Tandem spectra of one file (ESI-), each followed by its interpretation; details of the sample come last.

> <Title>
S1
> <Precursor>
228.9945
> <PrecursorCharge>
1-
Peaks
184.9935/4
182.9894/3
114.9912/14
112.9871/14
69.9992/4
68.9958/100 "CF3- (loss of C3H3F3O4)"
//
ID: Ion formula C4H3F6O4-; adduct and structure open. Class: Organooxygen compounds. A better scan would help confirm this. Elutes at 1.3 min. CE 53.

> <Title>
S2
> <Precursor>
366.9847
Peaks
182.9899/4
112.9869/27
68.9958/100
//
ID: Candidate ion formulas, none certain: C11H6F3N2O7S- (score 0.48, explains 87%); C13H7ClF3O7- (score 0.22, explains 61%). Elutes at 1.6 min. CE 53.

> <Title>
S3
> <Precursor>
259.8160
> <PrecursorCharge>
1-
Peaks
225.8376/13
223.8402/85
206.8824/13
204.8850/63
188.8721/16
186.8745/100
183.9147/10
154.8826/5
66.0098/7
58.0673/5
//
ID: Likely inorganic or metal-containing ion. Elutes at 2.3 min. CE 53.

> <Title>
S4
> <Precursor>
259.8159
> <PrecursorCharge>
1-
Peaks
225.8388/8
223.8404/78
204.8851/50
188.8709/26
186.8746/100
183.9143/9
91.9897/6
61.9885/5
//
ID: Likely inorganic or metal-containing ion. Elutes at 2.8 min. CE 53.

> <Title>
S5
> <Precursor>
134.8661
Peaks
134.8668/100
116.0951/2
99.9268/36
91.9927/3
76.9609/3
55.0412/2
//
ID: Likely inorganic or metal-containing ion. Elutes at 2.8 min. CE 53.

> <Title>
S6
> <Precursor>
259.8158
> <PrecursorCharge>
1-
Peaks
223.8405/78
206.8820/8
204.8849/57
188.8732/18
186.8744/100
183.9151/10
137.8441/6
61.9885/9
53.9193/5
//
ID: Likely inorganic or metal-containing ion. Elutes at 3.5 min. CE 53.

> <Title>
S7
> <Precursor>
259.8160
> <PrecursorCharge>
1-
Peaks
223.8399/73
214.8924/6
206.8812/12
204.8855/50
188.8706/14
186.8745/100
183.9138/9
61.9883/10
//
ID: Likely inorganic or metal-containing ion. Elutes at 3.9 min. CE 53.

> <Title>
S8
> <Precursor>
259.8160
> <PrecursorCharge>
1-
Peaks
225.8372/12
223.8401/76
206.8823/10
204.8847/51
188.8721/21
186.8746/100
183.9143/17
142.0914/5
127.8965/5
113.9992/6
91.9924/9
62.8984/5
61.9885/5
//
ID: Likely inorganic or metal-containing ion. Elutes at 4.3 min. CE 53.

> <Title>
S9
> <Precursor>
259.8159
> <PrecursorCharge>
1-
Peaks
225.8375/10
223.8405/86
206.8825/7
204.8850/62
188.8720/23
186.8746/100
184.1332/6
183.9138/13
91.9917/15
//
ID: Likely inorganic or metal-containing ion. Elutes at 4.8 min. CE 53.

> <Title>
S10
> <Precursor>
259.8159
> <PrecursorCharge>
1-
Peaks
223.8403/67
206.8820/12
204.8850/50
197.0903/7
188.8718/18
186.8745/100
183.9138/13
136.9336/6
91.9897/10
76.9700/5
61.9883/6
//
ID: Likely inorganic or metal-containing ion. Elutes at 5.7 min. CE 53.

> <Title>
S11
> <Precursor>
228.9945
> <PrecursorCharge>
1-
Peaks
220.1929/4
201.0984/4
195.0883/4
183.9930/7
113.9904/14
112.9871/14
99.9268/9
97.9324/4
91.9907/4
69.9992/30
68.9958/100 "CF3- (loss of C3H3F3O4)"
62.0662/3
61.9884/4
//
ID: Ion formula C4H3F6O4-; adduct and structure open. Class: Organooxygen compounds. A better scan would help confirm this. Elutes at 6.1 min. CE 53.

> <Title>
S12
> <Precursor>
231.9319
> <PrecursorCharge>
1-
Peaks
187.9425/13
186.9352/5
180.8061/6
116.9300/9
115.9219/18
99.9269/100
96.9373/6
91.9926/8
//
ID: Likely inorganic or metal-containing ion. Elutes at 7.3 min. CE 53.

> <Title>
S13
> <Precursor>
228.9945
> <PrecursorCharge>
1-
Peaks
167.1428/6
128.0533/5
113.9904/20
112.9869/20
99.9269/8
69.9992/32
69.0752/5
68.9958/100 "CF3- (loss of C3H3F3O4)"
56.9137/4
51.8955/4
//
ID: Ion formula C4H3F6O4-; adduct and structure open. A better scan would help confirm this. Elutes at 7.4 min. CE 53.

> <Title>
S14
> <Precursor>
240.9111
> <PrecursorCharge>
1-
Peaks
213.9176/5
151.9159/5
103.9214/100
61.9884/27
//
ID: Likely inorganic or metal-containing ion. Elutes at 7.5 min. CE 53.

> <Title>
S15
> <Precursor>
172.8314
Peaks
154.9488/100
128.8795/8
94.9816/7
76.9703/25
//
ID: Likely inorganic or metal-containing ion. The spectrum may be mixed. Elutes at 7.6 min. CE 53.

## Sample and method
Acquired on: Thermo Q Exactive Orbitrap
Run type: blank
Study: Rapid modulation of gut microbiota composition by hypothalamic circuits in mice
